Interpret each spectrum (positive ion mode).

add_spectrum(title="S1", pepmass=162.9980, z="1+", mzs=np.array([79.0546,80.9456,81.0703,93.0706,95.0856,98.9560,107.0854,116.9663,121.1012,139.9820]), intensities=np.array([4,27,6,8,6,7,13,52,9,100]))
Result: Likely inorganic or metal-containing ion. This scan alone may not settle the call. RT 4.3 min.

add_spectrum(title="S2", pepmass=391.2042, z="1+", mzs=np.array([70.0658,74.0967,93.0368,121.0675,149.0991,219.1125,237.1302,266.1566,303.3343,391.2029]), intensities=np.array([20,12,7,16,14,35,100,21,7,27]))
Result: Candidate ion formulas, none certain: C21H31N2O3S+, score 0.47. Low-mass fragments fit 74.0967 C4H12N+. RT 4.3 min.

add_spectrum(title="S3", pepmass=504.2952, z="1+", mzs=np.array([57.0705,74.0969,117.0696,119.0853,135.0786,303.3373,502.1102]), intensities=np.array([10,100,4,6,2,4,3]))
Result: Candidate ion formulas, none certain: C28H42NO7+, score 0.60. If C28H42NO7+: peaks explained: 119.0853 C9H11+, 117.0696 C9H9+, 57.0705 C4H9+. RT 4.3 min.

add_spectrum(title="S4", pepmass=445.1857, z="1+", mzs=np.array([69.0341,91.0577,119.0856,133.0646,149.0595,167.0553,218.1793,218.2047,303.3279,359.0274]), intensities=np.array([6,10,100,11,19,7,22,6,6,6]), assignment=["C4H5O+","","C9H11+","C9H9O+","C9H9O2+","C5H11O6+","","","",""])
Result: Tentative composition C24H29O8+. RT 4.4 min.

add_spectrum(title="S5", pepmass=171.1491, z="1+", mzs=np.array([55.0549,69.0704,72.0449,83.0860,89.0713,120.0239,141.9701,148.0183,156.0932,171.1490]), intensities=np.array([13,6,88,29,100,2,4,3,5,83]), assignment=["C4H7+","C5H9+","C3H6NO+","C6H11+","C3H9N2O+","","","","","C9H19N2O+ (precursor)"])
Result: C9H19N2O+; most likely C9H18N2O as [M+H]+. No structure assigned. RT 4.4 min.
Possible structures for C9H18N2O [M+H]+ (probability): 0.28 3-Cyclohexyl-1,1-dimethylurea, CN(C)C(=O)NC1CCCCC1 | 0.72 other

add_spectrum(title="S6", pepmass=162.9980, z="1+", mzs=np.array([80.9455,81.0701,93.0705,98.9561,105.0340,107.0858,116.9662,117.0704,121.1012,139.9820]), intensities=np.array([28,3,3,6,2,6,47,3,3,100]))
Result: Likely inorganic or metal-containing ion. RT 4.4 min.

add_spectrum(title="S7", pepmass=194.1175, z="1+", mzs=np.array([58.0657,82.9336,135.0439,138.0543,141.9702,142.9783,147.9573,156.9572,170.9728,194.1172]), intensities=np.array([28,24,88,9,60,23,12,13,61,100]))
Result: Composition C11H16NO2+; not identified further. This scan alone may not settle the call. RT 4.4 min.

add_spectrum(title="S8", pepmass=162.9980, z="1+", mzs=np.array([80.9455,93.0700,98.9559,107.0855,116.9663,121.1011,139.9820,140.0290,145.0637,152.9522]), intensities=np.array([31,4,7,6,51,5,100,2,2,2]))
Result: Likely inorganic or metal-containing ion. RT 4.5 min.

add_spectrum(title="S9", pepmass=171.1490, z="1+", mzs=np.array([55.0548,57.0704,69.0703,72.0449,73.0288,83.0859,89.0713,97.0077,141.9697,171.1494]), intensities=np.array([12,5,6,97,2,27,100,2,2,86]), assignment=["C4H7+","C4H9+","C5H9+","C3H6NO+","","C6H11+","C3H9N2O+","","","C9H19N2O+ (precursor)"])
Result: C9H19N2O+; most likely C9H18N2O as [M+H]+. No structure assigned. RT 4.6 min.
Possible structures for C9H18N2O [M+H]+ (probability): 0.28 3-Cyclohexyl-1,1-dimethylurea, CN(C)C(=O)NC1CCCCC1 | 0.72 other

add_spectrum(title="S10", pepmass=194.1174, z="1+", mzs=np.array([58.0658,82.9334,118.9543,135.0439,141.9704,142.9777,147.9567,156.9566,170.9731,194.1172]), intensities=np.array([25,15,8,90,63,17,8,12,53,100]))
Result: Composition C11H16NO2+; not identified further. This scan alone may not settle the call. RT 4.6 min.

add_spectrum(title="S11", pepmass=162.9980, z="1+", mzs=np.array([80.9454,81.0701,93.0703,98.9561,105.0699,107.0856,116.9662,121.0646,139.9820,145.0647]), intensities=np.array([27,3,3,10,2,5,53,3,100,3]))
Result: Likely inorganic or metal-containing ion. RT 4.6 min.

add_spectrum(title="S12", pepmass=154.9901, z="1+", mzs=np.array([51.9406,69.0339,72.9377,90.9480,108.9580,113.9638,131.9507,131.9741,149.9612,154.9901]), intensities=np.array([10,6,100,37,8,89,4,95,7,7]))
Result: Likely inorganic or metal-containing ion. RT 4.6 min.

add_spectrum(title="S13", pepmass=421.3424, z="1+", mzs=np.array([58.0658,74.0968,153.9040,156.1376,182.1172,222.1484,224.9041,238.2161,327.7691,421.3417]), intensities=np.array([16,3,3,3,15,4,4,21,2,100]), assignment=["C3H8N+","C4H12N+","","C9H18NO+","C10H16NO2+","C13H20NO2+","","C15H28NO+","","C25H45N2O3+ (precursor)"])
Result: C25H45N2O3+; most likely C25H44N2O3 as [M+H]+. No structure assigned. This scan alone may not settle the call. RT 4.7 min.
Possible structures for C25H44N2O3 [M+H]+ (probability): 0.29 CC1(C)CC2(CC(C)(C)N1)OC1(CCCCCCCCCCC1)N(CC1CO1)C2=O | 0.12 CC1(C)CC2(CN(CC3CO3)C3(CCCCCCCCCCC3)O2)C(=O)C(C)(C)N1 | 0.59 other

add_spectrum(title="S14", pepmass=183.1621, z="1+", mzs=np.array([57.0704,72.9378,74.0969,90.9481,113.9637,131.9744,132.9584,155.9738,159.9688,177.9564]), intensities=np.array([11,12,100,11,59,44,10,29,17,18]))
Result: Unassigned. RT 4.7 min.

add_spectrum(title="S15", pepmass=255.1587, z="1+", mzs=np.array([57.0705,125.0235,125.0963,143.0338,153.0906,181.0859,195.1385,199.0961,218.9596,218.9863]), intensities=np.array([100,36,9,14,13,80,7,71,13,27]), assignment=["C4H9+","C6H5O3+","C8H13O+","C6H7O4+","C9H13O2+","C10H13O3+","C12H19O2+","C10H15O4+","",""])
Result: C14H23O4+; most likely C14H22O4 as [M+H]+. No structure assigned. RT 4.8 min.
Possible structures for C14H22O4 [M+H]+ (probability): 0.04 ditert-butyl (2Z,4E)-hexa-2,4-dienedioate, CC(C)(C)OC(=O)C=CC=CC(=O)OC(C)(C)C | 0.04 2,4-ditert-butylhexa-2,4-dienedioic acid, CC(C)(C)C(=CC(=O)O)C=C(C(=O)O)C(C)(C)C | 0.04 CC(C)COC(=O)C=CC=CC(=O)OCC(C)C (in silico) | 0.88 other

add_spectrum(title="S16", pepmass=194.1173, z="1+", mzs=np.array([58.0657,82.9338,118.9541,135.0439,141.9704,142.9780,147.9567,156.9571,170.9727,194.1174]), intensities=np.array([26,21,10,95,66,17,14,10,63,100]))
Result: Composition C11H16NO2+; not identified further. This scan alone may not settle the call. RT 4.8 min.

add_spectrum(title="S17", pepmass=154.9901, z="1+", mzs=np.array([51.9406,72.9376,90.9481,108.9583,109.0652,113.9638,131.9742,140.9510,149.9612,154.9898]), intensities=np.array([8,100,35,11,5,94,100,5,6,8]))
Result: Likely inorganic or metal-containing ion. RT 4.9 min.

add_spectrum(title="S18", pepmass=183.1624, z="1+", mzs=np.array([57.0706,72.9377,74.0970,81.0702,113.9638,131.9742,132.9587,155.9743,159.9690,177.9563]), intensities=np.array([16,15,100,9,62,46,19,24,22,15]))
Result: Unassigned. RT 4.9 min.

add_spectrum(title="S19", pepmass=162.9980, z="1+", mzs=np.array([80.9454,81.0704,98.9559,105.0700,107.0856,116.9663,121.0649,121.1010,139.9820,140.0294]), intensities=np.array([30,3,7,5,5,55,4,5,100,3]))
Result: Likely inorganic or metal-containing ion. RT 4.9 min.

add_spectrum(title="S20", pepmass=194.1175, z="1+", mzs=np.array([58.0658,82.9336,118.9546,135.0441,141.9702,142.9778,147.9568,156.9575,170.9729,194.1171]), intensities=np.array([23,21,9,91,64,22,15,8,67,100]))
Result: Composition C11H16NO2+; not identified further. This scan alone may not settle the call. RT 4.9 min.

add_spectrum(title="S21", pepmass=171.1491, z="1+", mzs=np.array([55.0549,69.0704,72.0449,83.0859,88.9526,89.0713,97.0080,145.1445,148.0183,171.1490]), intensities=np.array([13,4,93,27,2,100,3,2,4,85]), assignment=["C4H7+","C5H9+","C3H6NO+","C6H11+","","C3H9N2O+","","","","C9H19N2O+ (precursor)"])
Result: C9H19N2O+; most likely C9H18N2O as [M+H]+. No structure assigned. RT 4.9 min.
Possible structures for C9H18N2O [M+H]+ (probability): 0.28 3-Cyclohexyl-1,1-dimethylurea, CN(C)C(=O)NC1CCCCC1 | 0.72 other

add_spectrum(title="S22", pepmass=469.1845, z="1+", mzs=np.array([66.9643,67.9550,69.0340,133.0647,169.0465,182.1173,303.3373,319.1153,341.1447,469.1820]), intensities=np.array([3,3,4,100,5,5,8,28,3,39]), assignment=["","","C4H5O+","C9H9O+","C6H10NaO4+","","","C15H20NaO6+","","C24H30NaO8+ (precursor)"])
Result: Tentative composition C24H30NaO8+. RT 4.9 min.

add_spectrum(title="S23", pepmass=171.1489, z="1+", mzs=np.array([55.0549,69.0703,72.0449,83.0860,89.0714,97.0076,143.0859,148.0184,156.0924,171.1491]), intensities=np.array([12,3,96,29,100,2,3,3,2,94]), assignment=["C4H7+","","C3H6NO+","C6H11+","C3H9N2O+","","","","","C9H19N2O+ (precursor)"])
Result: C9H19N2O+; most likely C9H18N2O as [M+H]+. No structure assigned. RT 5.0 min.
Possible structures for C9H18N2O [M+H]+ (probability): 0.28 3-Cyclohexyl-1,1-dimethylurea, CN(C)C(=O)NC1CCCCC1 | 0.72 other

add_spectrum(title="S24", pepmass=437.3362, z="1+", mzs=np.array([56.0501,81.0703,136.1120,154.1225,164.1069,182.1173,218.0283,219.1487,237.1592,437.3372]), intensities=np.array([75,16,13,16,48,100,25,21,24,52]), assignment=["C3H6N+","C6H9+","C9H14N+","C9H16NO+","C10H14NO+","C10H16NO2+","","C13H19N2O+","C13H21N2O2+","C25H45N2O4+ (precursor)"])
Result: Tentative composition C25H45N2O4+. RT 5.0 min.

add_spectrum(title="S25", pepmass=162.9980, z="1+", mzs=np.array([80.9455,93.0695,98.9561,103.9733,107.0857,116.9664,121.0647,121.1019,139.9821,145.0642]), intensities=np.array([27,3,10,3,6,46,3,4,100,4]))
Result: Likely inorganic or metal-containing ion. RT 5.0 min.

add_spectrum(title="S26", pepmass=488.2998, z="1+", mzs=np.array([57.0705,69.0342,74.0969,90.9901,107.0857,119.0856,135.0801,220.1875,220.2146]), intensities=np.array([11,2,100,1,2,25,6,3,2]), assignment=["C4H9+","","C4H12N+","","","C9H11+","C9H11O+","",""])
Result: Tentative composition C28H42NO6+. This scan alone may not settle the call. RT 5.2 min.

add_spectrum(title="S27", pepmass=171.1489, z="1+", mzs=np.array([55.0548,69.0702,72.0449,83.0859,89.0713,97.0078,143.0856,155.0860,156.0931,171.1490]), intensities=np.array([12,4,96,27,100,2,5,2,22,93]), assignment=["C4H7+","C5H9+","C3H6NO+","C6H11+","C3H9N2O+","","","","","C9H19N2O+ (precursor)"])
Result: C9H19N2O+; most likely C9H18N2O as [M+H]+. No structure assigned. RT 5.2 min.
Possible structures for C9H18N2O [M+H]+ (probability): 0.28 3-Cyclohexyl-1,1-dimethylurea, CN(C)C(=O)NC1CCCCC1 | 0.72 other

add_spectrum(title="S28", pepmass=219.1377, z="1+", mzs=np.array([53.0392,57.0705,95.0493,107.0858,135.0804,141.0006,145.0648,163.0751,203.1434,219.1373]), intensities=np.array([20,100,18,51,37,18,86,89,34,61]), assignment=["C4H5+","C4H9+","C6H7O+","C8H11+","C9H11O+","","C10H9O+","C10H11O2+","","C14H19O2+ (precursor)"])
Result: C14H19O2+; most likely C14H18O2 as [M+H]+. No structure assigned. RT 5.2 min.

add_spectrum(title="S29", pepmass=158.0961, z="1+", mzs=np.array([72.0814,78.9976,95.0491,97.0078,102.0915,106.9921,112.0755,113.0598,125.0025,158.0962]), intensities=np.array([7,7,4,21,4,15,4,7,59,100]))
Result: Tentative composition C11H12N+. Possibly formed in the source. RT 5.3 min.

add_spectrum(title="S30", pepmass=381.3109, z="1+", mzs=np.array([98.0603,136.1118,164.1069,181.1331,182.1899,200.1278,218.0199,218.0465,363.2994,381.3105]), intensities=np.array([32,11,20,22,62,13,8,31,8,100]), assignment=["C5H8NO+","C9H14N+","C10H14NO+","C10H17N2O+","C12H24N+","C10H18NO3+","","","","C22H41N2O3+ (precursor)"])
Result: C22H41N2O3+; most likely C22H40N2O3 as [M+H]+. No structure assigned. RT 5.4 min.
Possible structures for C22H40N2O3 [M+H]+ (probability): 0.29 CC1(C)CC2(CC(C)(C)N1O)OC1(CCCCCCCCCCC1)NC2=O | 0.04 CC1(C)CC2(CC(C)(CO)N1)OC1(CCCCCCCCCCC1)NC2=O (in silico) | 0.67 other

add_spectrum(title="S31", pepmass=488.3000, z="1+", mzs=np.array([57.0705,69.0340,74.0969,107.0856,119.0856,133.0646,135.0803]), intensities=np.array([11,1,100,2,31,2,7]), assignment=["C4H9+","","C4H12N+","","C9H11+","","C9H11O+"])
Result: Tentative composition C28H42NO6+. This scan alone may not settle the call. RT 5.4 min.

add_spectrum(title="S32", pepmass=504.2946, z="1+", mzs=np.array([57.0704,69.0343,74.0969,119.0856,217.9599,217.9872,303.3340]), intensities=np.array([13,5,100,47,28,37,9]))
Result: Low-mass fragments fit 119.0856 C9H11+, 74.0969 C4H12N+. RT 5.4 min.

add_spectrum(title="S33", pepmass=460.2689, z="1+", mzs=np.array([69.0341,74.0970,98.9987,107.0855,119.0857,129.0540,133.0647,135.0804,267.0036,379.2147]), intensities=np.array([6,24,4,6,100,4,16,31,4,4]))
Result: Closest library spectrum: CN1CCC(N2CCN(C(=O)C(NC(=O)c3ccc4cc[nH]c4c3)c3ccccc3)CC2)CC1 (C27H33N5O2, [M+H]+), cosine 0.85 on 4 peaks; too weak to name it. Candidate ion formulas, none certain: C26H38NO6+, score 0.71. If C26H38NO6+: assigned ions: 135.0804 C9H11O+, 133.0647 C9H9O+, 119.0857 C9H11+, 107.0855 C8H11+, 74.0970 C4H12N+, 69.0341 C4H5O+. RT 5.4 min.

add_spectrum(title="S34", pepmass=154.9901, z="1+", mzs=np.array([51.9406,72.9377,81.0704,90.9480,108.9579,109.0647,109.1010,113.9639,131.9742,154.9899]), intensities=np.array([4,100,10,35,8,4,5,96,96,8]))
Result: Likely inorganic or metal-containing ion. RT 5.5 min.

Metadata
Organism or sample type: Bacillus subtilis
MS platform: Q Exactive HF
Preparation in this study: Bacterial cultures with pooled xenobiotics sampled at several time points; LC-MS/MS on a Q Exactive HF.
Time: time point 0
Method: Q Exactive HF
Dataset: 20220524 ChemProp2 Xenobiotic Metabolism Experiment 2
Keywords: cyproconazole, Asulam, sulfamethoxazole, sulfadimethoxine
